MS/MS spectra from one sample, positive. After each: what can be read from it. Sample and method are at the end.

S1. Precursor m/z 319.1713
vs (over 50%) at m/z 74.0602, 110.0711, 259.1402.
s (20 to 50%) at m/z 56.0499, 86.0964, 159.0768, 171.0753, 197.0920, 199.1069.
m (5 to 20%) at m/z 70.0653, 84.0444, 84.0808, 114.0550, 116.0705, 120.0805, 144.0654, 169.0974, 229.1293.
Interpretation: By mass alone: 116.0705 C5H10NO2+, 114.0550 C5H8NO2+, 110.0711 C5H8N3+, 86.0964 C5H12N+, 84.0808 C5H10N+, 84.0444 C4H6NO+, 74.0602 C3H8NO+, 70.0653 C4H8N+, 56.0499 C3H6N+. Commonly read as 110.0711 (histidine immonium), 86.0964 (leucine or isoleucine immonium), 84.0808 (lysine or pipecolate immonium), though other structures fit. Retention time: 1.0 min.

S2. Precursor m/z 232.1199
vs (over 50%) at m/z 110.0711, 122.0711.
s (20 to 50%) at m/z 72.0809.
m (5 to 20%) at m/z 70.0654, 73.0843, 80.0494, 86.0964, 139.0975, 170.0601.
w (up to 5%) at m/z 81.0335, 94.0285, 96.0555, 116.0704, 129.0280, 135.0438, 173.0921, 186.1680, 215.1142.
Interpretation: Tentatively Nc1ncc(C=CCNC(=O)c2ccc[nH]2)[nH]1 (C11H13N5O, [M+H]+). Retention time: 1.1 min.
Assigned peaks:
- 139.0975 = C6H11N4+ loss of C5H3NO
- 122.0711 = C6H8N3+ loss of C5H6N2O
- 110.0711 = C5H8N3+ loss of C6H6N2O
- 81.0335 = C5H5O+ loss of C6H9N5
- 80.0494 = C5H6N+ loss of C6H8N4O
- 72.0809 = C4H10N+ loss of C7H4N4O
- 70.0654 = C4H8N+ loss of C7H6N4O
Structure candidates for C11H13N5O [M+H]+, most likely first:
- Nc1ncc(C=CCNC(=O)c2ccc[nH]2)[nH]1: 51%
- not listed: 49%

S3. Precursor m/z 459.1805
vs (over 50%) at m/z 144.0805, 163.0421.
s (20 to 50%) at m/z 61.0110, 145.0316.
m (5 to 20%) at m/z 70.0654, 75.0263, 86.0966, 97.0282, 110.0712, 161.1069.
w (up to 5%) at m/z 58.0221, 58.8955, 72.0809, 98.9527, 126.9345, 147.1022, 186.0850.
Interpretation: By mass alone: 161.1069 C10H13N2+, 144.0805 C10H10N+, 110.0712 C5H8N3+, 97.0282 C5H5O2+, 86.0966 C5H12N+, 70.0654 C4H8N+. Tentative formulas, best first: C21H27N6O4S+ (84% of fragment height). Retention time: 1.2 min.

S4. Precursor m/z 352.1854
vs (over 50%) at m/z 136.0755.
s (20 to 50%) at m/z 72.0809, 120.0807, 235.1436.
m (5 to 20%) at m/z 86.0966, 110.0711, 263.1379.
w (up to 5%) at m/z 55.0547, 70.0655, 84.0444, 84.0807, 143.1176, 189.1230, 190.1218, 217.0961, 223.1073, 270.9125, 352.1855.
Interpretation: [M+H]+ of C17H25N3O5; a weak lead is Tyr-Ala-Val, CC(NC(=O)C(N)Cc1ccc(O)cc1)C(=O)NC(C(=O)O)C(C)C or something close to it. Retention time: 1.2 min.
Assigned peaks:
- 352.1855 = C17H26N3O5+ (precursor)
- 263.1379 = C14H19N2O3+ loss of C3H7NO2
- 235.1436 = C13H19N2O2+ loss of C4H7NO3
- 189.1230 = C8H17N2O3+ loss of C9H9NO2
- 143.1176 = C7H15N2O+
- 136.0755 = C8H10NO+
- 120.0807 = C8H10N+
- 110.0711 = C5H8N3+
- 86.0966 = C5H12N+
- 72.0809 = C4H10N+
- 70.0655 = C4H8N+
Structure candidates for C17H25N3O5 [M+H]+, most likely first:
- Tyr-Val-Ala, CC(NC(=O)C(NC(=O)C(N)Cc1ccc(O)cc1)C(C)C)C(=O)O: 7%
- Tyr-Ala-Val, CC(NC(=O)C(N)Cc1ccc(O)cc1)C(=O)NC(C(=O)O)C(C)C: 6%
- not listed: 87%

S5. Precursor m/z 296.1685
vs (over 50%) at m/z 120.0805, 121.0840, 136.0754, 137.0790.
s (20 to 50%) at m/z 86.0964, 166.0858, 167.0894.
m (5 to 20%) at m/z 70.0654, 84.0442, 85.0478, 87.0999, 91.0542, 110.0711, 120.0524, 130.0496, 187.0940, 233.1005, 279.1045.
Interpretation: By mass alone: 136.0754 C8H10NO+, 120.0805 C8H10N+, 110.0711 C5H8N3+, 91.0542 C7H7+, 86.0964 C5H12N+, 84.0442 C4H6NO+, 70.0654 C4H8N+. Commonly read as 136.0754 (tyrosine immonium), 120.0805 (phenylalanine immonium), 110.0711 (histidine immonium), though other structures fit. Tentative formulas, best first: C11H23N5NaO3+ (81% of fragment height). Retention time: 1.4 min.

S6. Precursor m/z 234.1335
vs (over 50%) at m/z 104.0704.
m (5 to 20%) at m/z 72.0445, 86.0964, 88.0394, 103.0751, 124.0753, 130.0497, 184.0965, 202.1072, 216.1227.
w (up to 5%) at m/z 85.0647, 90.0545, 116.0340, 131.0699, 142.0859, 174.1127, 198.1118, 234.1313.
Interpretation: Tentatively Methyl pantothenate, COC(=O)CCNC(=O)C(O)C(C)(C)CO (C10H19NO5, [M+H]+). Class: Carboxylic acids and derivatives. Retention time: 1.5 min.
Assigned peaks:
- 234.1313 = C10H20NO5+ (precursor)
- 216.1227 = C10H18NO4+ loss of H2O
- 202.1072 = C9H16NO4+ loss of CH4O
- 184.0965 = C9H14NO3+ loss of CH6O2
- 130.0497 = C5H8NO3+ loss of C5H12O2
- 124.0753 = C7H10NO+ loss of C3H10O4
- 116.0340 = C4H6NO3+ loss of C6H14O2
- 104.0704 = C4H10NO2+ loss of C6H10O3
- 103.0751 = C5H11O2+ loss of C5H9NO3
- 88.0394 = C3H6NO2+ loss of C7H14O3
- 86.0964 = C5H12N+ loss of C5H8O5
- 85.0647 = C5H9O+ loss of C5H11NO4
- 72.0445 = C3H6NO+ loss of C7H14O4
Structure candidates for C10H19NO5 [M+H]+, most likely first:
- Methyl pantothenate, COC(=O)CCNC(=O)C(O)C(C)(C)CO: 64%
- not listed: 36%

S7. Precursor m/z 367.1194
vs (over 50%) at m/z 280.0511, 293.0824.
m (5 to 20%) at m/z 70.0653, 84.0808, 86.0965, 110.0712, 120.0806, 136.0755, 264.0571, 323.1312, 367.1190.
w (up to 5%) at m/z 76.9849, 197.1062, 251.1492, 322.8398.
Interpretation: By mass alone: 136.0755 C8H10NO+, 120.0806 C8H10N+, 110.0712 C5H8N3+, 86.0965 C5H12N+, 84.0808 C5H10N+, 70.0653 C4H8N+. Tentative formulas, best first: C17H20N4NaO2S+ (86% of fragment height). Retention time: 1.6 min.

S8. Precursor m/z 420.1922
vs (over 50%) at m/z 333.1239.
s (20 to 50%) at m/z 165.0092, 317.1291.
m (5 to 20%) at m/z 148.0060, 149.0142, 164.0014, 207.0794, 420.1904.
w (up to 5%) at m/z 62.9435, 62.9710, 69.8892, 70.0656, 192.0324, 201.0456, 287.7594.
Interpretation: Tentative formulas, best first: C21H27FN3O5+ (79% of fragment height); C19H31N3NaO4S+ (79% of fragment height). Top candidate: [M+H]+ of C21H26FN3O5. Under C21H27FN3O5+: fragment formulas: 333.1239 C17H18FN2O4+, 317.1291 C17H18FN2O3+, 207.0794 C15H11O+. Retention time: 1.7 min.

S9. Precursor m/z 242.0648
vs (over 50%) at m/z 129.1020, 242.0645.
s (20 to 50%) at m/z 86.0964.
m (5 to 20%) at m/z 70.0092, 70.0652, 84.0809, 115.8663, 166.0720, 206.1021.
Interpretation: Ion formula C9H9N5NaO2+; adduct and structure open. This ion alone may not settle the call. Retention time: 1.8 min.

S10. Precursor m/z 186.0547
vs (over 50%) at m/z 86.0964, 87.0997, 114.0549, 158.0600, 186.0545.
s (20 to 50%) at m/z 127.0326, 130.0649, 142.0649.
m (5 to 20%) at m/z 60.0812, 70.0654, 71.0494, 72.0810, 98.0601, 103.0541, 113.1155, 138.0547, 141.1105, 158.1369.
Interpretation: Ion C11H8NO2+, likely [M+H]+ of C11H7NO2; structure open. Retention time: 1.9 min.

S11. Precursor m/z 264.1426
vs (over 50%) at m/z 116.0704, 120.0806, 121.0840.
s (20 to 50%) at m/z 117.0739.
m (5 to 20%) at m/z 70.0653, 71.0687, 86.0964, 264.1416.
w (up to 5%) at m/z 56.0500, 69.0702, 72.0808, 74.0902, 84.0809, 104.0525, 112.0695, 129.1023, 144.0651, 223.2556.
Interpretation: By mass alone: 120.0806 C8H10N+, 116.0704 C5H10NO2+, 86.0964 C5H12N+, 70.0653 C4H8N+. Commonly read as 120.0806 (phenylalanine immonium), though other structures fit. Retention time: 1.9 min.

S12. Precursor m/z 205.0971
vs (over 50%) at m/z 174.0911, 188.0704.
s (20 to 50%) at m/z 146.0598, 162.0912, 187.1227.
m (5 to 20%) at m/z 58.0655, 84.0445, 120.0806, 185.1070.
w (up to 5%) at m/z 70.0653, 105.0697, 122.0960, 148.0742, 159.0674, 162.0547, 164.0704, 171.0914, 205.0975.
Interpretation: Ion C11H13N2O2+, likely [M+H]+ of C11H12N2O2; structure open. Retention time: 2.0 min.
Assigned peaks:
- 205.0975 = C11H13N2O2+ (precursor)
- 188.0704 = C11H10NO2+ loss of NH3
- 164.0704 = C9H10NO2+ loss of C2H3N
- 162.0912 = C10H12NO+ loss of HNCO
- 146.0598 = C9H8NO+ loss of C2H5NO
- 120.0806 = C8H10N+ loss of C3H3NO2
- 105.0697 = C8H9+ loss of C3H4N2O2
- 84.0445 = C4H6NO+ loss of C7H7NO
- 58.0655 = C3H8N+ loss of C8H5NO2

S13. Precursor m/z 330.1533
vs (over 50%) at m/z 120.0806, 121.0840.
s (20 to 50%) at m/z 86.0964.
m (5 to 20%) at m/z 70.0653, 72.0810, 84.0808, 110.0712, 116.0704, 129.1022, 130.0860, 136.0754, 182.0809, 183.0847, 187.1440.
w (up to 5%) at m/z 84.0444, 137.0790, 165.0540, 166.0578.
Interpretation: By mass alone: 136.0754 C8H10NO+, 130.0860 C6H12NO2+, 129.1022 C6H13N2O+, 120.0806 C8H10N+, 116.0704 C5H10NO2+, 110.0712 C5H8N3+, 86.0964 C5H12N+, 84.0808 C5H10N+, 72.0810 C4H10N+, 70.0653 C4H8N+. Commonly read as 120.0806 (phenylalanine immonium), 86.0964 (leucine or isoleucine immonium), though other structures fit. Retention time: 2.1 min.

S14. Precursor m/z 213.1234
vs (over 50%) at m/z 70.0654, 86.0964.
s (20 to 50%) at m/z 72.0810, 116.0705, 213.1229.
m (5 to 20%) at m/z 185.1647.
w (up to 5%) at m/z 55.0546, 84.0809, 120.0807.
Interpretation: Ion C10H17N2O3+, likely [M+H]+ of C10H16N2O3; structure open. Class: Carboxylic acids and derivatives. Retention time: 2.1 min.
Assigned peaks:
- 213.1229 = C10H17N2O3+ (precursor)
- 116.0705 = C5H10NO2+ loss of C5H7NO
- 86.0964 = C5H12N+ loss of C5H5NO3
- 72.0810 = C4H10N+ loss of C6H7NO3
- 70.0654 = C4H8N+ loss of C6H9NO3
Structure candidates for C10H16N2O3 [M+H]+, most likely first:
- Pro-Pro, O=C(O)C1CCCN1C(=O)C1CCCN1: 38%
- not listed: 62%

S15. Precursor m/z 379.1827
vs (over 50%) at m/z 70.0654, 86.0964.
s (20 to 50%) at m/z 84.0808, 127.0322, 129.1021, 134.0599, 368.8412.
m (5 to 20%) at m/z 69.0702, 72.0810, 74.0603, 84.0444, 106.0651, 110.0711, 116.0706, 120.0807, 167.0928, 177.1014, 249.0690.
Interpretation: By mass alone: 167.0928 C7H11N4O+, 129.1021 C6H13N2O+, 120.0807 C8H10N+, 116.0706 C5H10NO2+, 110.0711 C5H8N3+, 106.0651 C7H8N+, 86.0964 C5H12N+, 84.0808 C5H10N+, 84.0444 C4H6NO+, 74.0603 C3H8NO+, 72.0810 C4H10N+, 70.0654 C4H8N+, 69.0702 C5H9+. Commonly read as 110.0711 (histidine immonium), 86.0964 (leucine or isoleucine immonium), 84.0808 (lysine or pipecolate immonium), though other structures fit. Retention time: 2.2 min.

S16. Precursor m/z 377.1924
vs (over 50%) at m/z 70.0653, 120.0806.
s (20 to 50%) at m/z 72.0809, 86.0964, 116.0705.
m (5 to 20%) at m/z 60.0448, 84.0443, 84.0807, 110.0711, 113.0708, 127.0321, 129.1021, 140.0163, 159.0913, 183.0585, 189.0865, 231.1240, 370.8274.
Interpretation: By mass alone: 159.0913 C10H11N2+, 129.1021 C6H13N2O+, 120.0806 C8H10N+, 116.0705 C5H10NO2+, 113.0708 C5H9N2O+, 110.0711 C5H8N3+, 86.0964 C5H12N+, 84.0807 C5H10N+, 84.0443 C4H6NO+, 72.0809 C4H10N+, 70.0653 C4H8N+, 60.0448 C2H6NO+. Commonly read as 120.0806 (phenylalanine immonium), 86.0964 (leucine or isoleucine immonium), 70.0653 (proline immonium), though other structures fit. Tentative formulas, best first: C17H33N2O3S2+ (85% of fragment height). Retention time: 2.2 min.

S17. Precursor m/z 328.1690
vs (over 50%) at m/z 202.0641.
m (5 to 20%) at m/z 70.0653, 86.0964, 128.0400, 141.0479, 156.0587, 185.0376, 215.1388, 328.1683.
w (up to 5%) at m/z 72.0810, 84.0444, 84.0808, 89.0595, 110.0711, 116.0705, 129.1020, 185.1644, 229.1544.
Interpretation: Tentative formulas, best first: C15H26N3O3S+ (100% of fragment height). Top candidate: [M+H]+ of C15H25N3O3S. Under C15H26N3O3S+: assigned ions: 215.1388 C10H19N2O3+, 202.0641 C7H12N3O2S+, 185.0376 C7H9N2O2S+, 156.0587 C6H10N3S+, 141.0479 C6H9N2S+, 86.0964 C5H12N+, 70.0653 C4H8N+. Retention time: 2.2 min.

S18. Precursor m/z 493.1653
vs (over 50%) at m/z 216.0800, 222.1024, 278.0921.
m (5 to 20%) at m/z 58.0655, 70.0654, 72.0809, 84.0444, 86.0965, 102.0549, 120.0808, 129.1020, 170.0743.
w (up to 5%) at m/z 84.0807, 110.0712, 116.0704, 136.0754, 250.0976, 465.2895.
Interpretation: By mass alone: 129.1020 C6H13N2O+, 120.0808 C8H10N+, 102.0549 C4H8NO2+, 86.0965 C5H12N+, 84.0444 C4H6NO+, 72.0809 C4H10N+, 70.0654 C4H8N+, 58.0655 C3H8N+. Commonly read as 70.0654 (proline immonium), though other structures fit. Tentative formulas, best first: C32H21N4O2+ (90% of fragment height). Retention time: 2.3 min.

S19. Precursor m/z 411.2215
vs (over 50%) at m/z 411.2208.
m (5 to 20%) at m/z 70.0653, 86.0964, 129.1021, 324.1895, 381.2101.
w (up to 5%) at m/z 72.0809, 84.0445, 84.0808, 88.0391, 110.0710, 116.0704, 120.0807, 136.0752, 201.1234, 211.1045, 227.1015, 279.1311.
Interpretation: Tentative composition C17H32N4NaO6+. Retention time: 2.3 min.
Assigned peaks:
- 411.2208 = C17H32N4NaO6+ (precursor)
- 381.2101 = C16H30N4NaO5+ loss of CH2O
- 324.1895 = C14H27N3NaO4+ loss of C3H5NO2
- 279.1311 = C12H20N2NaO4+ loss of C5H12N2O2
- 227.1015 = C10H15N2O4+ loss of C7H17N2NaO2
- 211.1045 = C8H16N2NaO3+
- 201.1234 = C9H17N2O3+
- 136.0752 = C8H10NO+
- 129.1021 = C6H13N2O+
- 120.0807 = C8H10N+
- 116.0704 = C5H10NO2+
- 110.0710 = C5H8N3+
- 88.0391 = C3H6NO2+
- 86.0964 = C5H12N+
- 84.0808 = C5H10N+
- 84.0445 = C4H6NO+
- 72.0809 = C4H10N+
- 70.0653 = C4H8N+

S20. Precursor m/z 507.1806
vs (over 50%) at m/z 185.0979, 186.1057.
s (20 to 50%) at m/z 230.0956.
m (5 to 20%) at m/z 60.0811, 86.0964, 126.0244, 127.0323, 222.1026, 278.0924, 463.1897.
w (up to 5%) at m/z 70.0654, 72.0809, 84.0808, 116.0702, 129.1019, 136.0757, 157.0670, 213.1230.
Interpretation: By mass alone: 86.0964 C5H12N+, 60.0811 C3H10N+. Retention time: 2.3 min.

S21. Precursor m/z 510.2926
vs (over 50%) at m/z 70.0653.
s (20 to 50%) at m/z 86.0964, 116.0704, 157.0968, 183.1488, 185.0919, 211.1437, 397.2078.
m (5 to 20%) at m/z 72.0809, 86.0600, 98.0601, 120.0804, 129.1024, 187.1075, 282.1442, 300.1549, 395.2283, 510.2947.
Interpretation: By mass alone: 157.0968 C7H13N2O2+, 129.1024 C6H13N2O+, 120.0804 C8H10N+, 116.0704 C5H10NO2+, 98.0601 C5H8NO+, 86.0964 C5H12N+, 86.0600 C4H8NO+, 72.0809 C4H10N+, 70.0653 C4H8N+. Commonly read as 86.0964 (leucine or isoleucine immonium), 70.0653 (proline immonium), though other structures fit. Tentative formulas, best first: C24H40N5O7+ (100% of fragment height). Retention time: 2.4 min.

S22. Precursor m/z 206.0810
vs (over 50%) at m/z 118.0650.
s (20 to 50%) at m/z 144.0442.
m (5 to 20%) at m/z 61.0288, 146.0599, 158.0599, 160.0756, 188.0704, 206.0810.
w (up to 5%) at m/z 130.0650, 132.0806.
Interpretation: Tentatively 1-(3-indolyl)-2R,3-dihydroxypropan-1-one, O=C(c1c[nH]c2ccccc12)C(O)CO (C11H11NO3, [M+H]+). Class: Indoles and derivatives. Retention time: 2.4 min.
Assigned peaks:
- 206.0810 = C11H12NO3+ (precursor)
- 188.0704 = C11H10NO2+ loss of H2O
- 160.0756 = C10H10NO+ loss of CH2O2
- 158.0599 = C10H8NO+ loss of CH4O2
- 146.0599 = C9H8NO+ loss of C2H4O2
- 144.0442 = C9H6NO+ loss of C2H6O2
- 118.0650 = C8H8N+ loss of C3H4O3
- 61.0288 = C2H5O2+ loss of C9H7NO
Structure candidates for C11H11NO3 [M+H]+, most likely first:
- 1-(3-indolyl)-2R,3-dihydroxypropan-1-one, O=C(c1c[nH]c2ccccc12)C(O)CO: 70%
- not listed: 30%

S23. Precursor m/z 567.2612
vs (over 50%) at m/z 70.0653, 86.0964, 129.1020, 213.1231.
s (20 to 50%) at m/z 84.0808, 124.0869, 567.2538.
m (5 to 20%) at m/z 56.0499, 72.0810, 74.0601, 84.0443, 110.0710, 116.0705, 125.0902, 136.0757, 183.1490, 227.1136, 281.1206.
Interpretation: By mass alone: 136.0757 C8H10NO+, 129.1020 C6H13N2O+, 124.0869 C6H10N3+, 116.0705 C5H10NO2+, 110.0710 C5H8N3+, 86.0964 C5H12N+, 84.0808 C5H10N+, 84.0443 C4H6NO+, 74.0601 C3H8NO+, 72.0810 C4H10N+, 70.0653 C4H8N+, 56.0499 C3H6N+. Commonly read as 110.0710 (histidine immonium), 86.0964 (leucine or isoleucine immonium), 84.0808 (lysine or pipecolate immonium), though other structures fit. Tentative formulas, best first: C21H39N6O12+ (94% of fragment height). Retention time: 2.4 min.

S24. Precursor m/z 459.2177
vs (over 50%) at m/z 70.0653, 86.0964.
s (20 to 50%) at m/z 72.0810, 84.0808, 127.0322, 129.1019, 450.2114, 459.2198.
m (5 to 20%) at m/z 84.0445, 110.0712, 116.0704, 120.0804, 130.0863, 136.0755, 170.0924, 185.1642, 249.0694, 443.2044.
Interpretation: By mass alone: 170.0924 C7H12N3O2+, 136.0755 C8H10NO+, 130.0863 C6H12NO2+, 129.1019 C6H13N2O+, 120.0804 C8H10N+, 116.0704 C5H10NO2+, 110.0712 C5H8N3+, 86.0964 C5H12N+, 84.0808 C5H10N+, 84.0445 C4H6NO+, 72.0810 C4H10N+, 70.0653 C4H8N+. Commonly read as 136.0755 (tyrosine immonium), 120.0804 (phenylalanine immonium), 110.0712 (histidine immonium), though other structures fit. Retention time: 2.4 min.

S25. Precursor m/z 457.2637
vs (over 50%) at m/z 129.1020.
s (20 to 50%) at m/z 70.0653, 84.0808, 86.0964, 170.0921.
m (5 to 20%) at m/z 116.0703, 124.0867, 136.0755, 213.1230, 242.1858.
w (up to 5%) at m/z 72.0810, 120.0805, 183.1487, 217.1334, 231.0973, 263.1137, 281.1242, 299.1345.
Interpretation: Ion C21H37N4O7+, likely [M+H]+ of C21H36N4O7; structure open. A better scan would help confirm this. Retention time: 2.4 min.
Assigned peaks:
- 281.1242 = C12H17N4O4+ loss of C9H20O3
- 242.1858 = C12H24N3O2+
- 213.1230 = C10H17N2O3+
- 183.1487 = C10H19N2O+
- 170.0921 = C7H12N3O2+
- 136.0755 = C8H10NO+
- 129.1020 = C6H13N2O+
- 124.0867 = C6H10N3+
- 120.0805 = C8H10N+
- 116.0703 = C5H10NO2+
- 86.0964 = C5H12N+
- 84.0808 = C5H10N+
- 70.0653 = C4H8N+
Structure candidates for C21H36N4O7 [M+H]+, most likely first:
- CC(C)CC(NC(=O)C1CCCN1)C(=O)NC(CCC(=O)O)C(=O)NC(C(=O)O)C(C)C (in silico): 7%
- CCC(C)C(NC(=O)C1CCCN1)C(=O)NC(CCC(=O)O)C(=O)NC(C(=O)O)C(C)C (in silico): 4%
- not listed: 89%

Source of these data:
Source given for the study: environmental samples
Instrument: Q Exactive
Method: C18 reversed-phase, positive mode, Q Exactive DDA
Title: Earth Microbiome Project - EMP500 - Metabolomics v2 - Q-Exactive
